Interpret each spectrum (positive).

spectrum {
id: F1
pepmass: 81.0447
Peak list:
(53.0389 3)
(54.0342 100) = C3H4N+ (HCN lost)
(56.9652 6)
(79.0543 9)
(81.0448 47) = C4H5N2+ (precursor)
}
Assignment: Ion formula probably C4H5N2+. This spectrum alone may not be enough to confirm it. Observed at 0.3 min.
Structure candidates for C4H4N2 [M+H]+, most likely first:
  Pyrazine, c1cnccn1, p=18%
  Pyrimidine, c1cncnc1, p=10%
  Pyridazine, c1ccnnc1, p=3%
  not listed, p=69%

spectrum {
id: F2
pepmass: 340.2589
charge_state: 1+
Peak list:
(96.0808 7) = C6H10N+
(113.1073 3)
(114.0914 11) = C6H12NO+
(209.1647 27) = C12H21N2O+
(226.1911 4) = C12H24N3O+
(227.1753 18) = C12H23N2O2+
(322.2487 100) = C18H32N3O2+ (H2O lost)
(340.2592 65) = C18H34N3O3+ (precursor)
}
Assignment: Likely O=C1CCCCCNC(=O)CCCCCNC(=O)CCCCCN1 (C18H33N3O3, [M+H]+). Observed at 0.6 min.
Structure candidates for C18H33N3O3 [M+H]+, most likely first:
  O=C1CCCCCNC(=O)CCCCCNC(=O)CCCCCN1, p=74%
  not listed, p=26%

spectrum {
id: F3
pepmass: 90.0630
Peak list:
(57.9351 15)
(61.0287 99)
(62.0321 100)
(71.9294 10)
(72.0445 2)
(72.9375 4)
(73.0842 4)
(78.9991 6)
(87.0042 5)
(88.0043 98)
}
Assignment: Mass differences fit C2H4 to 62.0321. Formula: undetermined. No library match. Observed at 0.2 min.

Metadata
Run type: pooled QC
Title: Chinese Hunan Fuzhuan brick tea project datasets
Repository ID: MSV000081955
